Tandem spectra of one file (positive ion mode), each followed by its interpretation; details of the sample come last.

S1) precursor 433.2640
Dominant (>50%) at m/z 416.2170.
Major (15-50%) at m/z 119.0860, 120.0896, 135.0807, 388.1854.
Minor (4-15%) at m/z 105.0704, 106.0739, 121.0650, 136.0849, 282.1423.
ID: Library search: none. No formula scored well. Small ions: 119.0860 C9H11+, 105.0704 C8H9+. Retention 0.6 min.

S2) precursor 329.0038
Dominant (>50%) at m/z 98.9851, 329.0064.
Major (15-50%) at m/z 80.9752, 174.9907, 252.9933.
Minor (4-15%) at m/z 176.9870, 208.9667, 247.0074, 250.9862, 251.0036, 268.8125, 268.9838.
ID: Likely inorganic or metal-containing ion. Retention 0.9 min.

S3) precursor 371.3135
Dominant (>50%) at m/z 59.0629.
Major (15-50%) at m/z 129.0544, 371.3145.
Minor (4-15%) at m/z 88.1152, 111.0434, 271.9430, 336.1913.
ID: Best ion formula, uncertain: C22H43O4+. This spectrum alone may not be enough to confirm it. Retention 6.5 min.

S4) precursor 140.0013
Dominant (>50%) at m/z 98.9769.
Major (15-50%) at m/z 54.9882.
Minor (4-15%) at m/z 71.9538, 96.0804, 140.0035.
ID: Likely inorganic or metal-containing ion. Retention 2.4 min.

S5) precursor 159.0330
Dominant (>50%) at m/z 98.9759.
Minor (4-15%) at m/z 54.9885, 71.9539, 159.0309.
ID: Likely inorganic or metal-containing ion. Retention 6.6 min.

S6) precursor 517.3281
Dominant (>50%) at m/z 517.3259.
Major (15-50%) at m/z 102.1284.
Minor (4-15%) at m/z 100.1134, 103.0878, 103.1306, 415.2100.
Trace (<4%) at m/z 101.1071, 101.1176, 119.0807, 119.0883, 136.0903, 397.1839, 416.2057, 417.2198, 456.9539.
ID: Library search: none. Candidate ion formulas, none certain: C29H45N2O6+ 0.08. Small ions: 119.0807 C4H11N2O2+, 103.0878 C4H11N2O+, 102.1284 C6H16N+, 101.1071 C5H13N2+, 100.1134 C6H14N+. Retention 0.6 min.

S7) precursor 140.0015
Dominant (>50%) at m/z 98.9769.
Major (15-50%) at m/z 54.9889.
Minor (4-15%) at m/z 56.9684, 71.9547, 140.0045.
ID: Likely inorganic or metal-containing ion. Retention 4.2 min.

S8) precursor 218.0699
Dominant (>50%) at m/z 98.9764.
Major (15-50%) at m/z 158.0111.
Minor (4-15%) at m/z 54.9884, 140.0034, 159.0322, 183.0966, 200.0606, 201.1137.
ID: Probably not a sample metabolite as such: calcium adduct ion, CaC7H16NO4+. Retention 2.2 min.

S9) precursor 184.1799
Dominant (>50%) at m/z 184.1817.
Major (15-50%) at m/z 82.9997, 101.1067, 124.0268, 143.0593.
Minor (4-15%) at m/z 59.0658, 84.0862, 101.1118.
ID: Best ion formula, uncertain: C10H22N3+. This ion alone may not settle the call. Retention 1.1 min.

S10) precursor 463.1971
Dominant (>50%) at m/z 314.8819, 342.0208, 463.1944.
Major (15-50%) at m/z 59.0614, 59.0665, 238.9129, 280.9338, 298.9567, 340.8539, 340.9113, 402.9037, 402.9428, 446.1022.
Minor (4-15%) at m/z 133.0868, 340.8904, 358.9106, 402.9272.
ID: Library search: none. No formula scored well. Small ions: 133.0868 C6H13O3+, 59.0614 C2H7N2+. Retention 0.8 min.

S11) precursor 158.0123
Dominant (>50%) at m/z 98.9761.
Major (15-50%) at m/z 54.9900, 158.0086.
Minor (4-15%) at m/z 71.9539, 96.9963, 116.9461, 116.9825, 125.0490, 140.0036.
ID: Likely inorganic or metal-containing ion. Retention 2.4 min.

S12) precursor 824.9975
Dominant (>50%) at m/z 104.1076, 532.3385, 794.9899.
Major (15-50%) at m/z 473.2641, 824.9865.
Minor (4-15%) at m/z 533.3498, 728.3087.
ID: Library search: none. No formula scored well. Mass differences fit CH2O to 794.9899. Small ions: 104.1076 C5H14NO+. Often a marker: 104.1076 (choline); isomers are possible. Retention 1.9 min.

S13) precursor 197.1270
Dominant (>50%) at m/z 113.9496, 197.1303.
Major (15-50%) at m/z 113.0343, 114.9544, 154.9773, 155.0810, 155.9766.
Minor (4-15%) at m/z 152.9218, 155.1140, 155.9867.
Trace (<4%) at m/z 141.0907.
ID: Likely formula C10H16N2O2 ([M+H]+, ion C10H17N2O2+). Retention 6.6 min.

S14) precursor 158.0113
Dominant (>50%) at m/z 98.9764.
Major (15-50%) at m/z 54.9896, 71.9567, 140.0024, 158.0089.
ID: Likely inorganic or metal-containing ion. Retention 1.3 min.

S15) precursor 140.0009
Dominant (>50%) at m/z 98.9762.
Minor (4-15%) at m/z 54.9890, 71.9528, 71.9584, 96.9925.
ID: Likely inorganic or metal-containing ion. Retention 1.5 min.

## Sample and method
This injection: method: reversed-phase LC-MS, positive mode, QTOF; run type: standard; material: lipid standards
Project: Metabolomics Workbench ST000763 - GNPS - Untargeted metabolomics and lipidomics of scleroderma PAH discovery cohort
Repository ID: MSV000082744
